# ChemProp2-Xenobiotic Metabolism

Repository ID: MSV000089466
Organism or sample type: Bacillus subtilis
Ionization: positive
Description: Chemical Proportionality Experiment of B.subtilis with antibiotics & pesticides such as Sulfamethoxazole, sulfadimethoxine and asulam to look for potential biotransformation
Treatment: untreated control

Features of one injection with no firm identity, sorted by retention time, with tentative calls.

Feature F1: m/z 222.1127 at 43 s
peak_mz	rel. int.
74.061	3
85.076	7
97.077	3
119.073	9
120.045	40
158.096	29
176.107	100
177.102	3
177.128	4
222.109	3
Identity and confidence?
Tentatively 2-(2-oxopropylamino)-3-phenylpropanoic acid, CC(=O)CNC(Cc1ccccc1)C(=O)O (C12H15NO3, [M+H]+). Estimated probability 0.52.
Peaks: 176.107 C11H14NO+ | 158.096 C11H12N+ | 120.045 C7H6NO+
Structure candidates for C12H15NO3 [M+H]+, most likely first: 2-(2-oxopropylamino)-3-phenylpropanoic acid, CC(=O)CNC(Cc1ccccc1)C(=O)O: 52% | something else: 48%

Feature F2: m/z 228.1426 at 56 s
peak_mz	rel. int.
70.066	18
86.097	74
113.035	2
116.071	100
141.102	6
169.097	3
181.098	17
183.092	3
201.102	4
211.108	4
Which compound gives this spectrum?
Likely formula C11H18N2O3 ([M+H]+, ion C11H19N2O3+). The selected precursor is its M+1 isotope peak. Estimated probability 0.78.

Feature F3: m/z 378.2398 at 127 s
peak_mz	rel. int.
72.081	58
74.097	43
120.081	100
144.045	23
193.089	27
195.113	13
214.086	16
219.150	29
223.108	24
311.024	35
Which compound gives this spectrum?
Small ions: 144.045 C9H6NO+, 120.081 C8H10N+, 74.097 C4H12N+. Possible markers: 120.081 (phenylalanine immonium).

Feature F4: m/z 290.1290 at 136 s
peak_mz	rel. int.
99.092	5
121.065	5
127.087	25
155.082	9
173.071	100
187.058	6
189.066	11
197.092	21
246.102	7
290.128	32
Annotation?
Ion formula probably C18H16N3O+. Estimated probability 0.70.
Peaks: 290.128 precursor | 246.102 C16H12N3+ | 173.071 C10H9N2O+ | 121.065 C8H9O+

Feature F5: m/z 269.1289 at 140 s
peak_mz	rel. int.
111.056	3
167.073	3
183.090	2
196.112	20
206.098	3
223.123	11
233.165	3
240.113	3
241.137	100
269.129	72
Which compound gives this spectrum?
Ion formula probably C16H17N2O2+. This ion alone may not settle the call.

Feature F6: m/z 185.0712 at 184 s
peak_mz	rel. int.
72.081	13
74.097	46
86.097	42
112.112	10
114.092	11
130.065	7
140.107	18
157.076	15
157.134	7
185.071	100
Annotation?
Mass differences fit CO to 157.076. Small ions: 157.076 C10H9N2+, 130.065 C9H8N+, 72.081 C4H10N+. Possible markers: 130.065 (indole methylene).

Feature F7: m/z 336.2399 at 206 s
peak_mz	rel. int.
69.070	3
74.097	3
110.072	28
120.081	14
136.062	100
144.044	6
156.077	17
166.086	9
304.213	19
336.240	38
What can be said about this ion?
Candidate ion formulas, none certain: C17H30N5O2+ (score 0.51, explains 76%). The first would be C17H29N5O2 as [M+H]+. Assuming C17H30N5O2+: fragment formulas: 304.213 C16H26N5O+, 166.086 C9H12NO2+, 156.077 C6H10N3O2+, 144.044 C9H6NO+, 136.062 C5H6N5+, 120.081 C8H10N+, 110.072 C5H8N3+. Mass differences fit CH4O to 304.213.

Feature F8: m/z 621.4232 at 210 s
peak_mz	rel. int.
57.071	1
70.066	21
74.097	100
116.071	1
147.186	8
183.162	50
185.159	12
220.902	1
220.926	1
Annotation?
Small ions: 74.097 C4H12N+, 70.066 C4H8N+. Possible markers: 70.066 (proline immonium).

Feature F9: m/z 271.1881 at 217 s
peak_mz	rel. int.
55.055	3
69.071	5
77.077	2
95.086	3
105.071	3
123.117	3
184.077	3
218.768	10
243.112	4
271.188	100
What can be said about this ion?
No confident match or formula.

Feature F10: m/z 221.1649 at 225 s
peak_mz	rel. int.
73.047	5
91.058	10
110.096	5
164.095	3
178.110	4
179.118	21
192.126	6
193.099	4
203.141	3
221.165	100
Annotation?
Likely formula C13H20N2O ([M+H]+, ion C13H21N2O+). Estimated probability 0.71.
Peaks: 221.165 precursor | 192.126 C11H16N2O+• | 179.118 C10H15N2O+ | 178.110 C10H14N2O+• | 164.095 C9H12N2O+• | 110.096 C7H12N+
Structure candidates for C13H20N2O [M+H]+, most likely first: 4-(4-propan-2-yl-1-piperazinyl)phenol, CC(C)N1CCN(c2ccc(O)cc2)CC1: 12% | something else: 88%

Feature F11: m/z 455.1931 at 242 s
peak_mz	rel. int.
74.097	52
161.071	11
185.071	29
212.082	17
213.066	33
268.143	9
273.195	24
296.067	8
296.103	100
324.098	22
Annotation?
Small ions: 74.097 C4H12N+.

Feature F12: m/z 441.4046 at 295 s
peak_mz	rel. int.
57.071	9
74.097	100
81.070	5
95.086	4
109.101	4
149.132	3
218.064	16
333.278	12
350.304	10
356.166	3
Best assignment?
Candidate ion formulas, none certain: C26H53N2O3+ (score 0.28, explains 49%). Small ions: 74.097 C4H12N+.

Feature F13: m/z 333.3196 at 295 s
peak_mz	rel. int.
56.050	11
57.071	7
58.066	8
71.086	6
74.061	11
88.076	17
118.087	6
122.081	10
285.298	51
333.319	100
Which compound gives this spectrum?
Ion formula probably C19H42NO3+. The selected precursor is its M+1 isotope peak. Estimated probability 0.88.

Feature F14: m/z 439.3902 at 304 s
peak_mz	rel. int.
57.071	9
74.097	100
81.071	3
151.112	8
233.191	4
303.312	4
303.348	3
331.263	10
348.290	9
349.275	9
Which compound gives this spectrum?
Candidate ion formulas, none certain: C26H51N2O3+ (score 0.50, explains 39%). Small ions: 151.112 C10H15O+, 74.097 C4H12N+.

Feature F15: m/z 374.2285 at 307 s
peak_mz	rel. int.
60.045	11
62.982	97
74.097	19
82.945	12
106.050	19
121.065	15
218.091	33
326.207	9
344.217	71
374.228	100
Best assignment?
Small ions: 121.065 C8H9O+, 106.050 C3H8NO3+, 74.097 C4H12N+.

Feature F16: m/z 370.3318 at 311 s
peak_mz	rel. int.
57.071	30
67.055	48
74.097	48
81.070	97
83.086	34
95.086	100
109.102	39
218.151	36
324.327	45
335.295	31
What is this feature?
Likely formula C22H43NO3 ([M+H]+, ion C22H44NO3+). Estimated probability 0.81.
Peaks: 335.295 C22H39O2+ | 324.327 C21H42NO+ | 109.102 C8H13+ | 95.086 C7H11+ | 83.086 C6H11+ | 81.070 C6H9+ | 74.097 C4H12N+ | 67.055 C5H7+ | 57.071 C4H9+

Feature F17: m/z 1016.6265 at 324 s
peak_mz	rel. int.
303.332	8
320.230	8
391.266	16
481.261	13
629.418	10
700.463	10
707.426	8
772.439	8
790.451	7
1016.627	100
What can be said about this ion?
Tentatively Lipopeptide NO, CC(C)CCCCCCC1CC(=O)NC(CCC(=O)O)C(=O)NC(CC(C)C)C(=O)NC(CC(C)C)C(=O)NC(C(C)C)C(=O)NC(CC(=O)O)C(=O)NC(CC(C)C)C(=O)NC(CC(C)C)C(=O)O1 or a related isomer (C50H87N7O13, [M+Na]+). Likely class: Peptidomimetics. Estimated probability 0.52.
Peaks: 1016.627 precursor | 790.451 C41H64N3O12+ | 391.266 C14H36N6NaO5+ | 320.230 C13H30N5O4+
Structure candidates for C50H87N7O13 [M+Na]+, most likely first: Lipopeptide NO, CC(C)CCCCCCC1CC(=O)NC(CCC(=O)O)C(=O)NC(CC(C)C)C(=O)NC(CC(C)C)C(=O)NC(C(C)C)C(=O)NC(CC(=O)O)C(=O)NC(CC(C)C)C(=O)NC(CC(C)C)C(=O)O1: 15% | CCCCCCCCCC1CC(=O)NC(CCC(=O)O)C(=O)NC(CC(C)C)C(=O)NC(CC(C)C)C(=O)NC(C(C)C)C(=O)NC(CC(=O)O)C(=O)NC(CC(C)C)C(=O)NC(CC(C)C)C(=O)O1: 9% | CCC(C)C1NC(=O)C(CC(C)C)NC(=O)C(CC(=O)O)NC(=O)C(C(C)C)NC(=O)C(CC(C)C)NC(=O)C(CC(C)C)NC(=O)C(CCC(=O)O)NC(=O)CC(CCCCCCC(C)C)OC1=O (in silico): 3% | something else: 73%

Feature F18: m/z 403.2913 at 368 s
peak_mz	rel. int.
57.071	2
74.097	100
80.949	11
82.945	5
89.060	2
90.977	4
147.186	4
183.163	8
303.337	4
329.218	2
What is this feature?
Candidate ion formulas, none certain: C19H39N4O5+ (score 0.09, explains 50%). Small ions: 74.097 C4H12N+.
